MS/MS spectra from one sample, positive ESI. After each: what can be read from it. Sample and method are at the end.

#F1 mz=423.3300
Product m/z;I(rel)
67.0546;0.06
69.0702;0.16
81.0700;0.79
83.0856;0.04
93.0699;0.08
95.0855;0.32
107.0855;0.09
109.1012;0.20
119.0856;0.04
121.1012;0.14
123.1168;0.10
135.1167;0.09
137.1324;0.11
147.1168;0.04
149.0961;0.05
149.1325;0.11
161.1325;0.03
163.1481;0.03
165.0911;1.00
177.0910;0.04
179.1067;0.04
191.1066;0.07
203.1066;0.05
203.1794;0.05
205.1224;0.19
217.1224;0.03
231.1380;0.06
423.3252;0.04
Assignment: Formula candidates: C22H47O7+ 0.44. By mass alone: 149.1325 C11H17+, 137.1324 C10H17+, 135.1167 C10H15+, 123.1168 C9H15+, 109.1012 C8H13+, 107.0855 C8H11+, 95.0855 C7H11+, 93.0699 C7H9+, 81.0700 C6H9+, 69.0702 C5H9+, 67.0546 C5H7+. RT 6.2 min.

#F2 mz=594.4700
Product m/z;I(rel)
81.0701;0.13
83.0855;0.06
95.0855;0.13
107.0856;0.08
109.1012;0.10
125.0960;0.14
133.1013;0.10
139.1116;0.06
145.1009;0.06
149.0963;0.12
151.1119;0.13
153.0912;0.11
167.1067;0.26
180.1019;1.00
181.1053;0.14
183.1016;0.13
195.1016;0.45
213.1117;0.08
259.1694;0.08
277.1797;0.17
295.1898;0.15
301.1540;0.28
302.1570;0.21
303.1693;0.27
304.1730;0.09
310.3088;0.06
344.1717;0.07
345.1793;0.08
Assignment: By mass alone: 145.1009 C11H13+, 133.1013 C10H13+, 109.1012 C8H13+, 107.0856 C8H11+, 95.0855 C7H11+, 83.0855 C6H11+, 81.0701 C6H9+. RT 6.2 min.

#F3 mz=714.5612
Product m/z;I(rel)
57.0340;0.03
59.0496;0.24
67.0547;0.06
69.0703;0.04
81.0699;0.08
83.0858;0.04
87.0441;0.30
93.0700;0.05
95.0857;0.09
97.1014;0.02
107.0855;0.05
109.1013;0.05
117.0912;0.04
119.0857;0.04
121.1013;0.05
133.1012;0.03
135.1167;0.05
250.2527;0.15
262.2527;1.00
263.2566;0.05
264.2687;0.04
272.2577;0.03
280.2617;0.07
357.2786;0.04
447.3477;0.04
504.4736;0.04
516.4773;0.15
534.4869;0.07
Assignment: By mass alone: 107.0855 C8H11+, 95.0857 C7H11+, 87.0441 C4H7O2+, 81.0699 C6H9+, 67.0547 C5H7+, 59.0496 C3H7O+. RT 6.2 min.

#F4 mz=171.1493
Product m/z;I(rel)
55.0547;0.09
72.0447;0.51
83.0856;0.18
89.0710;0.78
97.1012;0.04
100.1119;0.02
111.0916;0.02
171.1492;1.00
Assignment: Likely formula C9H18N2O ([M+H]+, ion C9H19N2O+). Confidence 0.90. RT 6.2 min.
Chance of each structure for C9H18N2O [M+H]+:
3-Cyclohexyl-1,1-dimethylurea, CN(C)C(=O)NC1CCCCC1 (0.28)
not listed (0.72)
Assigned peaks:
171.1492 precursor
97.1012 C7H13+ (loss of C2H6N2O)
89.0710 C3H9N2O+ (loss of C6H10)
83.0856 C6H11+ (loss of C3H8N2O)
72.0447 C3H6NO+ (loss of C6H13N)
55.0547 C4H7+

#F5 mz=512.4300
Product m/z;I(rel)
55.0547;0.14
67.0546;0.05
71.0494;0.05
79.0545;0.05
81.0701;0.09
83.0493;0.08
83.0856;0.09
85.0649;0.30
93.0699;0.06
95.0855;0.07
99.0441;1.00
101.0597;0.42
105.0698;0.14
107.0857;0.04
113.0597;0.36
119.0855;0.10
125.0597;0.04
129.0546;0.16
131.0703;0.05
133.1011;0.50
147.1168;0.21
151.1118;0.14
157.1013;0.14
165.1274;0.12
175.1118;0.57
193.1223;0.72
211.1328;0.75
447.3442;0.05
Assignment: Likely formula C30H54O5 ([M+NH4]+, ion C30H58NO5+). Confidence 0.78. RT 6.2 min.
Assigned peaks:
211.1328 C12H19O3+
193.1223 C12H17O2+
175.1118 C12H15O+
165.1274 C11H17O+
157.1013 C12H13+
151.1118 C10H15O+
147.1168 C11H15+
133.1011 C10H13+
131.0703 C6H11O3+
129.0546 C6H9O3+
125.0597 C7H9O2+
119.0855 C9H11+
113.0597 C6H9O2+
107.0857 C8H11+
105.0698 C8H9+
101.0597 C5H9O2+
99.0441 C5H7O2+
95.0855 C7H11+
93.0699 C7H9+
85.0649 C5H9O+
83.0856 C6H11+
83.0493 C5H7O+
81.0701 C6H9+
79.0545 C6H7+
71.0494 C4H7O+
67.0546 C5H7+
55.0547 C4H7+

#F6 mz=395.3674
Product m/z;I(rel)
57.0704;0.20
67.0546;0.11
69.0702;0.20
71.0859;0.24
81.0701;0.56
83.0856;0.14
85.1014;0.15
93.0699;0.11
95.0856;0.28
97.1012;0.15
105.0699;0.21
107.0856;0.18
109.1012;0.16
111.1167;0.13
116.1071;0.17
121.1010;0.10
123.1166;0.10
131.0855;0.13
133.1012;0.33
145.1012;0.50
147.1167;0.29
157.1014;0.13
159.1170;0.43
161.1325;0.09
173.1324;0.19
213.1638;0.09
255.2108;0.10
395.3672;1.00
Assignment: Likely formula C29H50O2 ([M+H-2H2O]+, ion C29H47+). Class: Steroids and steroid derivatives. Confidence 0.86. RT 6.3 min.
Assigned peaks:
395.3672 precursor
255.2108 C19H27+
213.1638 C16H21+
173.1324 C13H17+
161.1325 C12H17+
159.1170 C12H15+
157.1014 C12H13+
147.1167 C11H15+
145.1012 C11H13+
133.1012 C10H13+
131.0855 C10H11+
123.1166 C9H15+
111.1167 C8H15+
109.1012 C8H13+
107.0856 C8H11+
105.0699 C8H9+
97.1012 C7H13+
95.0856 C7H11+
93.0699 C7H9+
85.1014 C6H13+
83.0856 C6H11+
81.0701 C6H9+
71.0859 C5H11+
69.0702 C5H9+
67.0546 C5H7+
57.0704 C4H9+

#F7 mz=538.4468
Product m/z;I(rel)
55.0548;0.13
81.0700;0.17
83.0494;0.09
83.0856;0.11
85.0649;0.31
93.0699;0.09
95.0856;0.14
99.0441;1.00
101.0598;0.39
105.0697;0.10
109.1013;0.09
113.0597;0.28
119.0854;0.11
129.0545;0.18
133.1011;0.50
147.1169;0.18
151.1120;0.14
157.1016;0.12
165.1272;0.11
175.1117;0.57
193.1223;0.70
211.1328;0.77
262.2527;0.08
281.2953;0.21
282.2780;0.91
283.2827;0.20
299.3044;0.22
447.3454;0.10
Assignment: Ion formula probably C32H60NO5+. A better scan would help confirm this. Confidence 0.84. RT 6.3 min.
Assigned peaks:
282.2780 C18H36NO+
262.2527 C18H32N+
211.1328 C12H19O3+
193.1223 C12H17O2+
175.1117 C12H15O+
165.1272 C11H17O+
157.1016 C12H13+
151.1120 C10H15O+
147.1169 C11H15+
133.1011 C10H13+
129.0545 C6H9O3+
119.0854 C9H11+
113.0597 C6H9O2+
109.1013 C8H13+
105.0697 C8H9+
101.0598 C5H9O2+
99.0441 C5H7O2+
95.0856 C7H11+
93.0699 C7H9+
85.0649 C5H9O+
83.0856 C6H11+
83.0494 C5H7O+
81.0700 C6H9+
55.0548 C4H7+

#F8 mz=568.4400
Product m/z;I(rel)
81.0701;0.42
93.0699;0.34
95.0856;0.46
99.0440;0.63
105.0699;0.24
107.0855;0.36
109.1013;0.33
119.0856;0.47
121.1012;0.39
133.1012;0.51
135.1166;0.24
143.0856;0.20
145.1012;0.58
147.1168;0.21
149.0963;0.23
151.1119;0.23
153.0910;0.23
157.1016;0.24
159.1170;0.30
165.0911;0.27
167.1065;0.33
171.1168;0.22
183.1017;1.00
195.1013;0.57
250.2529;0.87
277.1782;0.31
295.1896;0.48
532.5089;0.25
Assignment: Formula candidates: C29H62NO9+ 0.34. By mass alone: 171.1168 C13H15+, 159.1170 C12H15+, 157.1016 C12H13+, 147.1168 C11H15+, 145.1012 C11H13+, 143.0856 C11H11+, 135.1166 C10H15+, 133.1012 C10H13+, 119.0856 C9H11+, 109.1013 C8H13+, 107.0855 C8H11+, 105.0699 C8H9+, 95.0856 C7H11+, 93.0699 C7H9+, 81.0701 C6H9+. RT 6.3 min.

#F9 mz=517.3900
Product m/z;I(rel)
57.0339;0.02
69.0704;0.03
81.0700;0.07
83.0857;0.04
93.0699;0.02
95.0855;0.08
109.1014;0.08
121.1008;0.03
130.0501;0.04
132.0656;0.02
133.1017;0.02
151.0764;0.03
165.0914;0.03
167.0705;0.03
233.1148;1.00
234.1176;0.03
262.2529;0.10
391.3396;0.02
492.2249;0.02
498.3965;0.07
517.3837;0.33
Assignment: Ion formula probably C30H54NaO5+. Confidence 0.60. RT 6.3 min.
Assigned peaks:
517.3837 precursor
233.1148 C12H18NaO3+
109.1014 C8H13+
95.0855 C7H11+
81.0700 C6H9+

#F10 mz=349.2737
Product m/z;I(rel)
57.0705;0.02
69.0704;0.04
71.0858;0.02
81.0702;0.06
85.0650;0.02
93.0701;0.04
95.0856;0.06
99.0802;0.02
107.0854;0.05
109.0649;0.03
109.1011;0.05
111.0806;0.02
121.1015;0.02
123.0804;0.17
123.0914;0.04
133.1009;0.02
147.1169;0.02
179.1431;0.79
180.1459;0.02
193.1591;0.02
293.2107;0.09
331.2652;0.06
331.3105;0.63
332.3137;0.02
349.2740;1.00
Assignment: [M+H]+ of C22H36O3; a weak lead is 12,15-Epoxy-13,14-dimethyleicosa-10,12,14-trienoic acid, CCCCCc1oc(C=CCCCCCCCCC(=O)O)c(C)c1C or something close to it. Confidence 0.51. RT 6.3 min.
Chance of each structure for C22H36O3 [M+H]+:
12,15-Epoxy-13,14-dimethyleicosa-10,12,14-trienoic acid, CCCCCc1oc(C=CCCCCCCCCC(=O)O)c(C)c1C (0.27)
not listed (0.73)
Assigned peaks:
349.2740 precursor
331.2652 C22H35O2+ (loss of H2O)
293.2107 C18H29O3+ (loss of C4H8)
179.1431 C12H19O+
123.0804 C8H11O+
109.1011 C8H13+
107.0854 C8H11+
95.0856 C7H11+
93.0701 C7H9+
81.0702 C6H9+
69.0704 C5H9+

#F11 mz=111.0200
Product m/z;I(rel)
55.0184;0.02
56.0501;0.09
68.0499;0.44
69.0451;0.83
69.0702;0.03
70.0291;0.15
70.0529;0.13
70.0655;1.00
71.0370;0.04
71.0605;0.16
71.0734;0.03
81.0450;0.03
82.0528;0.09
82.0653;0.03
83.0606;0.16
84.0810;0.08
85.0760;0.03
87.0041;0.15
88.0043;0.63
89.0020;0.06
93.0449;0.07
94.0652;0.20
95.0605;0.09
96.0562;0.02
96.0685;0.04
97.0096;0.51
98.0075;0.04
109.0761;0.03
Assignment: Unassigned. RT 6.3 min.

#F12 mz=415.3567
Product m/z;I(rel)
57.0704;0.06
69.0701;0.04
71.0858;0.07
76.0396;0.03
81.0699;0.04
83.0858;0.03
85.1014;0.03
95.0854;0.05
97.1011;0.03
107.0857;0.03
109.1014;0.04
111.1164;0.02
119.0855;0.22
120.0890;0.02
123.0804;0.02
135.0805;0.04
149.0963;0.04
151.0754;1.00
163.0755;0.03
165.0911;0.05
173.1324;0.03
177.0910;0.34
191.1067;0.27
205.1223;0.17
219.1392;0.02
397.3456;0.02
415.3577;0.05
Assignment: Composition C28H47O2+; not identified further. A better scan would help confirm this. Confidence 0.92. RT 6.3 min.
Assigned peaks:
415.3577 precursor
205.1223 C13H17O2+
191.1067 C12H15O2+
177.0910 C11H13O2+
165.0911 C10H13O2+
151.0754 C9H11O2+
149.0963 C10H13O+
119.0855 C9H11+
109.1014 C8H13+
95.0854 C7H11+
81.0699 C6H9+
71.0858 C5H11+
69.0701 C5H9+
57.0704 C4H9+

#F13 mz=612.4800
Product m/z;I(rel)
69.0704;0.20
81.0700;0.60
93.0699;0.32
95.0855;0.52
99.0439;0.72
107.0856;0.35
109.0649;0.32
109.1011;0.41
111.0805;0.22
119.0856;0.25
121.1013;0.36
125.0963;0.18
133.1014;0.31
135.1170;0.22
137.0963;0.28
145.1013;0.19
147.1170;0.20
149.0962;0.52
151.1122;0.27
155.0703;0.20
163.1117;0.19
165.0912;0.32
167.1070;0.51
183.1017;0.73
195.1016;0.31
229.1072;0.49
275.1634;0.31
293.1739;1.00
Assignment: Ion formula probably C35H66NO7+. Confidence 0.58. RT 6.3 min.
Assigned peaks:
293.1739 C17H25O4+
275.1634 C17H23O3+
229.1072 C11H17O5+
195.1016 C11H15O3+
183.1017 C10H15O3+
167.1070 C10H15O2+
165.0912 C10H13O2+
163.1117 C11H15O+
155.0703 C8H11O3+
151.1122 C10H15O+
149.0962 C10H13O+
147.1170 C11H15+
145.1013 C11H13+
137.0963 C9H13O+
135.1170 C10H15+
133.1014 C10H13+
125.0963 C8H13O+
119.0856 C9H11+
111.0805 C7H11O+
109.1011 C8H13+
109.0649 C7H9O+
107.0856 C8H11+
99.0439 C5H7O2+
95.0855 C7H11+
93.0699 C7H9+
81.0700 C6H9+
69.0704 C5H9+

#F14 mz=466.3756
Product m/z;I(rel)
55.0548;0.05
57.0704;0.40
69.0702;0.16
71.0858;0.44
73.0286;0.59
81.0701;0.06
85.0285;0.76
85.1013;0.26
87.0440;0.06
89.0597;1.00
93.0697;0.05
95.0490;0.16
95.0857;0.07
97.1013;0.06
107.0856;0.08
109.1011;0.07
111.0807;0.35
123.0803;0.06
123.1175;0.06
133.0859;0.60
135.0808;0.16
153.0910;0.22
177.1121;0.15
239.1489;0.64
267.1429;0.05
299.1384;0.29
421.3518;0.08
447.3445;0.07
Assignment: Likely formula C24H48O7 ([M+NH4]+, ion C24H52NO7+). A better scan would help confirm this. Confidence 0.75. RT 6.3 min.
Chance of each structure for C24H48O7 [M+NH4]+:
CCCCCCCCCCCCCC(=O)OCCOCCOCCOCCOCCO (0.05)
CCCCCCCCCCCCCOCCOCCOCCOCCOCCOC=O (in silico) (0.05)
CCCCCCCCCCCCOCCOCCOCCOCCOCCOC(C)=O (0.03)
not listed (0.87)
Assigned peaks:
421.3518 C23H49O6+ (loss of CH3NO)
267.1429 C11H23O7+
239.1489 C10H23O6+
153.0910 C9H13O2+
135.0808 C9H11O+
123.1175 C9H15+
123.0803 C8H11O+
111.0807 C7H11O+
109.1011 C8H13+
107.0856 C8H11+
97.1013 C7H13+
95.0857 C7H11+
95.0490 C6H7O+
93.0697 C7H9+
87.0440 C4H7O2+
85.1013 C6H13+
85.0285 C4H5O2+
81.0701 C6H9+
73.0286 C3H5O2+
71.0858 C5H11+
69.0702 C5H9+
57.0704 C4H9+
55.0548 C4H7+

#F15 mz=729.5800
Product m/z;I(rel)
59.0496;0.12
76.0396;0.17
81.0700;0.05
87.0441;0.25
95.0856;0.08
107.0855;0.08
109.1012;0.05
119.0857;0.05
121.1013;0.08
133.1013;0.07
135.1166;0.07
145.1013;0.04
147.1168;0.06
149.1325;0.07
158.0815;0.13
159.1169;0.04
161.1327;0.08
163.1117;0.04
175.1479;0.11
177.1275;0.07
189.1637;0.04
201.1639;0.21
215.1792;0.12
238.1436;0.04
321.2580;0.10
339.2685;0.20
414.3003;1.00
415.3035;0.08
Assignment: Likely formula C44H73NO6 ([M+NH4]+, ion C44H77N2O6+). Class: Steroids and steroid derivatives. Confidence 0.77. RT 6.3 min.
Chance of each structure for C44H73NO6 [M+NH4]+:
CCCCCC=CCC=CCCCCCCCC(=O)OC1CCC2(C)C(CCC3C2CC(O)C2(C)C(C(C)CCC(=O)NCC(=O)O)CCC32)C1 (0.21)
CCCCCC=CCC=CCCCCCCCC(=O)OC1CCC2(C)C(C1)CC(O)C1C2CCC2(C)C(C(C)CCC(=O)NCC(=O)O)CCC12 (in silico) (0.06)
not listed (0.73)
Assigned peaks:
414.3003 C26H40NO3+
339.2685 C24H35O+
321.2580 C24H33+
215.1792 C16H23+
201.1639 C15H21+
189.1637 C14H21+
177.1275 C12H17O+
175.1479 C13H19+
161.1327 C12H17+
159.1169 C12H15+
158.0815 C7H12NO3+
149.1325 C11H17+
147.1168 C11H15+
135.1166 C10H15+
133.1013 C10H13+
119.0857 C9H11+
109.1012 C8H13+
107.0855 C8H11+
95.0856 C7H11+
87.0441 C4H7O2+
81.0700 C6H9+
76.0396 C2H6NO2+
59.0496 C3H7O+

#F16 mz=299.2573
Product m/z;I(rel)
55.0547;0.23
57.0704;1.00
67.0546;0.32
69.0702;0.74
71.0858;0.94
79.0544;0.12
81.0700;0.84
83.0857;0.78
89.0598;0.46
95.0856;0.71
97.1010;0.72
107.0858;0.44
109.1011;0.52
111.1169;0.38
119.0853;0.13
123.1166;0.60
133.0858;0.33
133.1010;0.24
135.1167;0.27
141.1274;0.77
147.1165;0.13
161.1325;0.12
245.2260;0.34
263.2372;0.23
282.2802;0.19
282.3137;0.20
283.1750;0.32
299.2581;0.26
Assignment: Likely formula C18H34O3 ([M+H]+, ion C18H35O3+). Class: Fatty Acyls. Confidence 0.81. RT 6.4 min.
Chance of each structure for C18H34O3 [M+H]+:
9-Oxooctadecanoic acid, CCCCCCCCCC(=O)CCCCCCCC(=O)O (0.46)
10-Oxooctadecanoic acid, CCCCCCCCC(=O)CCCCCCCCC(=O)O (0.05)
FA 18:1+1O, CCCCCCCCC1OC1CCCCCCCC(=O)O (0.04)
not listed (0.45)
Assigned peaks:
299.2581 precursor
263.2372 C18H31O+ (loss of 2 H2O)
245.2260 C18H29+ (loss of 3 H2O)
161.1325 C12H17+
147.1165 C11H15+
141.1274 C9H17O+
135.1167 C10H15+
133.1010 C10H13+
123.1166 C9H15+
119.0853 C9H11+
111.1169 C8H15+
109.1011 C8H13+
107.0858 C8H11+
97.1010 C7H13+
95.0856 C7H11+
83.0857 C6H11+
81.0700 C6H9+
79.0544 C6H7+
71.0858 C5H11+
69.0702 C5H9+
67.0546 C5H7+
57.0704 C4H9+
55.0547 C4H7+

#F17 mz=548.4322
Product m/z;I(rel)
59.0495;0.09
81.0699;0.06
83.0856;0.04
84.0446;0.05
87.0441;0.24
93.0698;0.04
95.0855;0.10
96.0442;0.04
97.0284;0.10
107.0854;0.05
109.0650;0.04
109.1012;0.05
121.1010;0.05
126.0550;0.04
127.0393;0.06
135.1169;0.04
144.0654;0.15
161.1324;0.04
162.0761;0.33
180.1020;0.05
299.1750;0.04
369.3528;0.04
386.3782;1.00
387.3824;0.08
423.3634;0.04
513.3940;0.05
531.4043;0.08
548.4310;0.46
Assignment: Ion formula probably C33H58NO5+. Confidence 0.78. RT 6.4 min.
Assigned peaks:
548.4310 precursor
531.4043 C33H55O5+ (loss of NH3)
513.3940 C33H53O4+ (loss of H2O + NH3)
386.3782 C27H48N+
180.1020 C10H14NO2+
162.0761 C6H12NO4+
161.1324 C12H17+
144.0654 C6H10NO3+
127.0393 C6H7O3+
109.1012 C8H13+
107.0854 C8H11+
97.0284 C5H5O2+
96.0442 C5H6NO+
95.0855 C7H11+
87.0441 C4H7O2+
84.0446 C4H6NO+
83.0856 C6H11+
81.0699 C6H9+
59.0495 C3H7O+

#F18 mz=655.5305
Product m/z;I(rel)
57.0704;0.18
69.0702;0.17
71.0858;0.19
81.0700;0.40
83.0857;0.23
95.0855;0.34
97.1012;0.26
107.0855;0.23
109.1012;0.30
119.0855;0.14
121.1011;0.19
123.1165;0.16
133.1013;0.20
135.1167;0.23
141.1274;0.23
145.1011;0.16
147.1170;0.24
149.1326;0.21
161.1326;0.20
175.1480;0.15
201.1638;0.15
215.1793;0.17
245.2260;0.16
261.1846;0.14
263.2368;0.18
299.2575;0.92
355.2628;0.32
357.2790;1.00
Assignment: Likely formula C42H70O5 ([M+H]+, ion C42H71O5+). Class: Steroids and steroid derivatives. A better scan would help confirm this. Confidence 0.78. RT 6.4 min.
Chance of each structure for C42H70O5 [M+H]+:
12-keto lithocholic acid-oleic acid, CCCCCCCCC=CCCCCCCCC(=O)OC1CCC2(C)C(CCC3C2CC(=O)C2(C)C(C(C)CCC(=O)O)CCC32)C1 (in silico) (0.11)
not listed (0.89)
Assigned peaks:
357.2790 C24H37O2+
355.2628 C24H35O2+
299.2575 C18H35O3+
263.2368 C18H31O+
261.1846 C17H25O2+
245.2260 C18H29+
215.1793 C16H23+
201.1638 C15H21+
175.1480 C13H19+
161.1326 C12H17+
149.1326 C11H17+
147.1170 C11H15+
145.1011 C11H13+
141.1274 C9H17O+
135.1167 C10H15+
133.1013 C10H13+
123.1165 C9H15+
119.0855 C9H11+
109.1012 C8H13+
107.0855 C8H11+
97.1012 C7H13+
95.0855 C7H11+
83.0857 C6H11+
81.0700 C6H9+
71.0858 C5H11+
69.0702 C5H9+
57.0704 C4H9+

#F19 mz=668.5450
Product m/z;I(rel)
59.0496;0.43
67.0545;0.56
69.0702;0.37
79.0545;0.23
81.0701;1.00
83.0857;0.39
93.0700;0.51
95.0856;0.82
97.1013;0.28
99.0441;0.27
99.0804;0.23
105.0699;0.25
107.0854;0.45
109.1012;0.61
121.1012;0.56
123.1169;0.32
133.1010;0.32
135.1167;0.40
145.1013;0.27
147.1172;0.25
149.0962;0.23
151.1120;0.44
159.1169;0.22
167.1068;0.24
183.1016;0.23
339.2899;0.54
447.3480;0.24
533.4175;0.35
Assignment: Likely formula C39H70O7 ([M+NH4]+, ion C39H74NO7+). Confidence 0.89. RT 6.4 min.
Assigned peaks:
339.2899 C21H39O3+
183.1016 C10H15O3+
167.1068 C10H15O2+
159.1169 C12H15+
151.1120 C10H15O+
149.0962 C10H13O+
147.1172 C11H15+
145.1013 C11H13+
135.1167 C10H15+
133.1010 C10H13+
123.1169 C9H15+
109.1012 C8H13+
107.0854 C8H11+
105.0699 C8H9+
99.0804 C6H11O+
99.0441 C5H7O2+
97.1013 C7H13+
95.0856 C7H11+
93.0700 C7H9+
83.0857 C6H11+
81.0701 C6H9+
79.0545 C6H7+
69.0702 C5H9+
67.0545 C5H7+
59.0496 C3H7O+

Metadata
Species: Homo sapiens
Mass spectrometer: Q Exactive
Sample: clinical group: healthy; material: feces; method: C18 positive ESI, Q Exactive; extract: ethanol-water (9:1)
Project: Amerindians UrbanizationGradient
